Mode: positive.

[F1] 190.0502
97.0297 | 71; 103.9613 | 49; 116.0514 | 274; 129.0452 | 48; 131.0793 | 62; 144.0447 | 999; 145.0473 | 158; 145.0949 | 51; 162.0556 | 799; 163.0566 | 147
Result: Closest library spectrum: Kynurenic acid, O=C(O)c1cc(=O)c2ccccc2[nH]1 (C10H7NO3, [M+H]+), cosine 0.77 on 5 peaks; too weak to name it. Tentative formulas, best first: C10H8NO3+ (41% of fragment height). If right, neutral C10H7NO3, [M+H]+. Under C10H8NO3+: main product ions: 162.0556 C9H8NO2+, 144.0447 C9H6NO+, 97.0297 C5H5O2+. Mass differences fit CO to 162.0556, CH2O2 to 144.0447. It comes off at 1.2 min.

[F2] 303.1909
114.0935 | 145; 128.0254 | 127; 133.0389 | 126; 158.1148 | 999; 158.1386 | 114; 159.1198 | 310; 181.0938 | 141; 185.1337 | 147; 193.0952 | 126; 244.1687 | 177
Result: Tentative composition C14H27N2O5+. This scan alone may not settle the call. Some main peaks are unassigned, so the spectrum may be mixed. It comes off at 2.6 min.

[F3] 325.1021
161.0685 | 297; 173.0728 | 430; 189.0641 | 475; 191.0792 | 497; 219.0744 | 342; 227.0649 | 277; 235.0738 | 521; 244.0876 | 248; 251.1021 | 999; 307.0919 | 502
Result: Tentative composition C14H17N2O7+. Confidence 0.57. It comes off at 2.7 min.
Possible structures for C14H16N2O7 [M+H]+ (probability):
  COc1cc(N2C(=O)NC(CC(=O)O)C2=O)cc(OC)c1OC: 0.38
  other: 0.62
Annotated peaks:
  m/z 227.0649 C9H11N2O5+ loss of C5H6O2
  m/z 251.1021 C12H15N2O4+ loss of C2H2O3
  m/z 307.0919 C14H15N2O6+ loss of H2O

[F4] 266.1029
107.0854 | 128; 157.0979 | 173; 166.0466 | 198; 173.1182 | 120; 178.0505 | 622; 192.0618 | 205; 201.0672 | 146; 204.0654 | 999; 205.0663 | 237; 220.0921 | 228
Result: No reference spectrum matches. Tentative formulas, best first: C13H16NO5+ (37% of fragment height). If right, neutral C13H15NO5, [M+H]+. Under C13H16NO5+: peaks explained: 204.0654 C11H10NO3+, 178.0505 C9H8NO3+, 107.0854 C8H11+. It comes off at 2.7 min.

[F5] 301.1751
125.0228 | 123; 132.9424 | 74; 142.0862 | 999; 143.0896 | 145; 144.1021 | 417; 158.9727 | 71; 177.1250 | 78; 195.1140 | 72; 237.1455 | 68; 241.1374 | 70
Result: Tentative composition C14H25N2O5+. Confidence 0.68. It comes off at 2.8 min.
Annotated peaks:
  m/z 125.0228 C6H5O3+
  m/z 142.0862 C7H12NO2+
  m/z 144.1021 C7H14NO2+
  m/z 195.1140 C10H15N2O2+
  m/z 237.1455 C9H21N2O5+ loss of C5H4

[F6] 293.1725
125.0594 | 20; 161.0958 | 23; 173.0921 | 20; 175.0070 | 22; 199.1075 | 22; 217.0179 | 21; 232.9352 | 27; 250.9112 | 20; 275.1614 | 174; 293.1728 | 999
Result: Tentative composition C15H26NaO4+. It comes off at 2.8 min.

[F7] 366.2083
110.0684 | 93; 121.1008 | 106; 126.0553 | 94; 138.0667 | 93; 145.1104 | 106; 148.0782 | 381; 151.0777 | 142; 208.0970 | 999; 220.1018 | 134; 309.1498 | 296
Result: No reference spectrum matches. Tentative formulas, best first: C20H32NO3S+ (72% of fragment height). It comes off at 3.0 min.

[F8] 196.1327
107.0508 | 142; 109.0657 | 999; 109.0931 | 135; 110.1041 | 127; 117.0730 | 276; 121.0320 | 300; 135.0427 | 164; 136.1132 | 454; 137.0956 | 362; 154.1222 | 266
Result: The ion is C11H18NO2+. This scan alone may not settle the call. Confidence 0.98. It comes off at 3.0 min.
Annotated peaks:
  m/z 109.0657 C7H9O+ loss of C4H9NO
  m/z 136.1132 C9H14N+ loss of C2H4O2
  m/z 137.0956 C9H13O+ loss of C2H5NO
  m/z 154.1222 C9H16NO+ loss of C2H2O

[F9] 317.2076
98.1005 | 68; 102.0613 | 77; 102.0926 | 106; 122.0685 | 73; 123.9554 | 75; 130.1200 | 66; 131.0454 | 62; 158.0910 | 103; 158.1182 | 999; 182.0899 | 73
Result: C15H29N2O5+; most likely C15H28N2O5 as [M+H]+. No structure assigned. Class: Carboxylic acids and derivatives. This scan alone may not settle the call. Confidence 0.91. It comes off at 3.1 min.
Annotated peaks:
  m/z 102.0926 C5H12NO+
  m/z 131.0454 C4H7N2O3+
  m/z 158.1182 C8H16NO2+

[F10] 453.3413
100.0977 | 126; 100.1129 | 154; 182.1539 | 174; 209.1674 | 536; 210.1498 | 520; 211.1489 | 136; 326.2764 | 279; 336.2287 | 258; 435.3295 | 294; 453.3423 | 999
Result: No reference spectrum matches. No confident formula. Mass differences fit H2O to 435.3295. Low-mass fragments fit 100.1129 C6H14N+. It comes off at 3.2 min.

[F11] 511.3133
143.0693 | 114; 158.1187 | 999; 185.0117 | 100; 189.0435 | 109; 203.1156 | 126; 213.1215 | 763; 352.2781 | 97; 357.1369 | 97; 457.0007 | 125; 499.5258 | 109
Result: C25H43N4O7+; most likely C25H42N4O7 as [M+H]+. No structure assigned. Class: Polypeptides. This scan alone may not settle the call. Confidence 0.87. It comes off at 3.3 min.
Annotated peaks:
  m/z 158.1187 C8H16NO2+
  m/z 352.2781 C16H38N3O5+

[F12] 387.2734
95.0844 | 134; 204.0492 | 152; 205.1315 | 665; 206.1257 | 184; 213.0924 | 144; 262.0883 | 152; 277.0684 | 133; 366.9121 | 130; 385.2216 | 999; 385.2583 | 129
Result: The ion is C20H36N4NaO2+. This scan alone may not settle the call. Some main peaks are unassigned, so the spectrum may be mixed. It comes off at 3.5 min.

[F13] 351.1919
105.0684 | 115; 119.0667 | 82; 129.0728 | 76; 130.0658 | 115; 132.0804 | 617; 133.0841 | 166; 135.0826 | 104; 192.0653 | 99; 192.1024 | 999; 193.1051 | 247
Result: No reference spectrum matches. No confident formula. Low-mass fragments fit 132.0804 C9H10N+, 130.0658 C9H8N+. It comes off at 3.6 min.

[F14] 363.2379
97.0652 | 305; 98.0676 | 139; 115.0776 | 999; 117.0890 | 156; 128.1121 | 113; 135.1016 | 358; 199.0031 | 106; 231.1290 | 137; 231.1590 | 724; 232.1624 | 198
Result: Tentative composition C18H35O7+. Some main peaks are unassigned, so the spectrum may be mixed. It comes off at 3.8 min.

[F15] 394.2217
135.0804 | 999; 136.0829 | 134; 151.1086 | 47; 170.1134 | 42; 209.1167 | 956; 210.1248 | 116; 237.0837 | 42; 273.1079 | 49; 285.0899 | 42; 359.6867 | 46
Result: Likely Bisphenol A bis(2,3-dihydroxypropyl) ether, CC(C)(c1ccc(OCC(O)CO)cc1)c1ccc(OCC(O)CO)cc1 (C21H28O6, [M+NH4]+). Class: Benzene and substituted derivatives. This scan alone may not settle the call. Confidence 0.86. It comes off at 3.8 min.
Possible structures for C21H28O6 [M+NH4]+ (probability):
  Bisphenol A bis(2,3-dihydroxypropyl) ether, CC(C)(c1ccc(OCC(O)CO)cc1)c1ccc(OCC(O)CO)cc1: 0.86
  other: 0.14
Annotated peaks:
  m/z 135.0804 C9H11O+
  m/z 209.1167 C12H17O3+
  m/z 210.1248 C12H18O3+•

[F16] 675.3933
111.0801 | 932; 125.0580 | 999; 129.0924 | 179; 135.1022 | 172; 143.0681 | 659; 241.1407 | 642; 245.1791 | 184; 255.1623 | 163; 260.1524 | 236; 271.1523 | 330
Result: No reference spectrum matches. No confident formula. Low-mass fragments fit 135.1022 C6H15O3+, 129.0924 C7H13O2+. It comes off at 3.8 min.

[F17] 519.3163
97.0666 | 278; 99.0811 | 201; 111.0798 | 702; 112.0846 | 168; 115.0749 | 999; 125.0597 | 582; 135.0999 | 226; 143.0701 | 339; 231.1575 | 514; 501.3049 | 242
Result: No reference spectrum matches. Tentative formulas, best first: C27H43N4O6+ (76% of fragment height). Mass differences fit H2O to 501.3049. It comes off at 3.8 min.

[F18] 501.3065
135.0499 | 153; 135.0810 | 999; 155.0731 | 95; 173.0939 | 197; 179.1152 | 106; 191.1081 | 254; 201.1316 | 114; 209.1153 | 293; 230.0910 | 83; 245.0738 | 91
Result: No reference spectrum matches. No confident formula. It comes off at 3.9 min.

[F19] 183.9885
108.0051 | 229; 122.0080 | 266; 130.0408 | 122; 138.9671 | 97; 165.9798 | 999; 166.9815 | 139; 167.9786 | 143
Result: Tentative composition C7H6NOS2+. This spectrum alone may not be enough to confirm it. It comes off at 3.9 min.

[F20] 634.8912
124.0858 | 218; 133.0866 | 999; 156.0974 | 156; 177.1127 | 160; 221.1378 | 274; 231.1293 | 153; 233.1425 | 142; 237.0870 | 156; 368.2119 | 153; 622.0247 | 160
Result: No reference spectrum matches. No confident formula. Low-mass fragments fit 133.0866 C6H13O3+. Often a marker: 133.0866 (polyethylene glycol unit); isomers are possible. It comes off at 3.9 min.

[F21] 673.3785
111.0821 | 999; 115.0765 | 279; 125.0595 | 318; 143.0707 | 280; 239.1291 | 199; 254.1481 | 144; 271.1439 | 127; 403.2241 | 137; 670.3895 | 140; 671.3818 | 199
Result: Tentative composition C34H57O13+. Some main peaks are unassigned, so the spectrum may be mixed. It comes off at 4.0 min.

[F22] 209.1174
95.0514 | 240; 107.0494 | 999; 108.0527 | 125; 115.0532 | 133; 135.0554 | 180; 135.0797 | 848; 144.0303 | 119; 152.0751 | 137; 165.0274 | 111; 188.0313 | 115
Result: C12H17O3+; most likely C12H16O3 as [M+H]+. No structure assigned. Confidence 0.89. It comes off at 4.0 min.
Annotated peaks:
  m/z 107.0494 C7H7O+
  m/z 115.0532 C9H7+ loss of C3H10O3
  m/z 135.0797 C9H11O+ loss of C3H6O2

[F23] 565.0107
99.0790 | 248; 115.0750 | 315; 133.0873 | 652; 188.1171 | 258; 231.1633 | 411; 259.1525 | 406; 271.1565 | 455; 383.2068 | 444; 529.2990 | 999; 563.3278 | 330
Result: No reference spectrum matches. No confident formula. It comes off at 4.1 min.

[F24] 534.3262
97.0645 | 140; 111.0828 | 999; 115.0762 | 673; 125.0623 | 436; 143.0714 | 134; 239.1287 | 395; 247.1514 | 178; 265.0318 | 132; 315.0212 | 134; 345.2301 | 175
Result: Tentative composition C26H48NO10+. Some main peaks are unassigned, so the spectrum may be mixed. It comes off at 4.2 min.

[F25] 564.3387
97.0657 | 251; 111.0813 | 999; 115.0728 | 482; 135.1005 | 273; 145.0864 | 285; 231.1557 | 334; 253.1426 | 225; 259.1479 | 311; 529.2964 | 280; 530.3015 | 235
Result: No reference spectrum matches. No confident formula. Low-mass fragments fit 135.1005 C6H15O3+, 111.0813 C7H11O+, 97.0657 C6H9O+. It comes off at 4.2 min.

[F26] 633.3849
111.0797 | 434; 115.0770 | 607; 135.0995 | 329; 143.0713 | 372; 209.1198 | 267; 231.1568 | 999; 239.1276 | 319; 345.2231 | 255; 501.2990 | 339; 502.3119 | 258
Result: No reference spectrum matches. No confident formula. It comes off at 4.3 min.

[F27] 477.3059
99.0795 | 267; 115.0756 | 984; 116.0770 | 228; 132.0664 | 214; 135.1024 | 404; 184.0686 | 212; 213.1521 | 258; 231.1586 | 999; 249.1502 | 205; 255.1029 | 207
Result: Likely 2,2-bis(6-hydroxyhexanoyloxymethyl)butyl 6-hydroxyhexanoate, CCC(COC(=O)CCCCCO)(COC(=O)CCCCCO)COC(=O)CCCCCO (C24H44O9, [M+H]+). Some main peaks are unassigned, so the spectrum may be mixed. It comes off at 4.4 min.

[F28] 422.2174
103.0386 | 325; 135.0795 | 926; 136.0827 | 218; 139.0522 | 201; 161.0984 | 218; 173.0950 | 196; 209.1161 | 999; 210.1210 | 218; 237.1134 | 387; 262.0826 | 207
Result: Tentative composition C22H32NO7+. Confidence 0.83. It comes off at 4.4 min.
Annotated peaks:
  m/z 103.0386 C4H7O3+
  m/z 135.0795 C9H11O+
  m/z 173.0950 C12H13O+
  m/z 209.1161 C12H17O3+
  m/z 237.1134 C13H17O4+
  m/z 262.0826 C14H14O5+•

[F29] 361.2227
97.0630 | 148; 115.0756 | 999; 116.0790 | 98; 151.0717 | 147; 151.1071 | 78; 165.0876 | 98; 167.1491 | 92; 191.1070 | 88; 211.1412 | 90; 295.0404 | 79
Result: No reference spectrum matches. No confident formula. Low-mass fragments fit 151.1071 C5H15N2O3+. It comes off at 4.4 min.

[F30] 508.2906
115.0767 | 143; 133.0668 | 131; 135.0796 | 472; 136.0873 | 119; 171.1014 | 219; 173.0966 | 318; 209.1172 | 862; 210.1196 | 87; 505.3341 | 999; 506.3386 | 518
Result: Tentative composition C27H42NO8+. Confidence 0.52. It comes off at 4.7 min.
Annotated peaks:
  m/z 115.0767 C6H11O2+
  m/z 135.0796 C9H11O+
  m/z 136.0873 C9H12O+•
  m/z 171.1014 C9H15O3+
  m/z 173.0966 C12H13O+
  m/z 209.1172 C12H17O3+

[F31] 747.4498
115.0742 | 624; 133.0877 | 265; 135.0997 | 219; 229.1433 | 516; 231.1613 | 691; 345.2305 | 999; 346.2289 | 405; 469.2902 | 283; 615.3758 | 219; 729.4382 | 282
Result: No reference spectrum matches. No confident formula. Mass differences fit H2O to 729.4382. It comes off at 4.7 min.

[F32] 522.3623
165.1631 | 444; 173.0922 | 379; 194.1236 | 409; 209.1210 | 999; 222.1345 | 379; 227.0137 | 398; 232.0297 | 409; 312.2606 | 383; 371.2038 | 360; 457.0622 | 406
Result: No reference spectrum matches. No confident formula. It comes off at 4.8 min.

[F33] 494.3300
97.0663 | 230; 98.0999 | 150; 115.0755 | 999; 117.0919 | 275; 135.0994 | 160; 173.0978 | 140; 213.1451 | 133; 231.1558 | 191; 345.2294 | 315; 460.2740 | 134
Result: Likely 2,2-bis(6-hydroxyhexanoyloxymethyl)butyl 6-hydroxyhexanoate, CCC(COC(=O)CCCCCO)(COC(=O)CCCCCO)COC(=O)CCCCCO (C24H44O9, [M+NH4]+). It comes off at 4.8 min.

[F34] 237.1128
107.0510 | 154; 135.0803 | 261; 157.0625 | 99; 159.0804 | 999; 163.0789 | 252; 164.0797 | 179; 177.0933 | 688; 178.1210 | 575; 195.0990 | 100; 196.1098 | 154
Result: Tentative composition C13H17O4+. Some main peaks are unassigned, so the spectrum may be mixed. It comes off at 4.9 min.

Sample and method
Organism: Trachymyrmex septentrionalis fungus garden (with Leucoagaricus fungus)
Acquired on: maXis
This injection: latitude and longitude as deposited: 33.08 N, 81.77 W; extract: dichloromethane-methanol 2:1; health: healthy; method: UPLC C18 reversed phase, maXis Q-TOF, ESI positive; setting: Georgia (colony collection site); material: fungus garden
Title: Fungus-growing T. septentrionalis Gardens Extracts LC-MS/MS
Keywords: Trachymyrmex septentrionalis
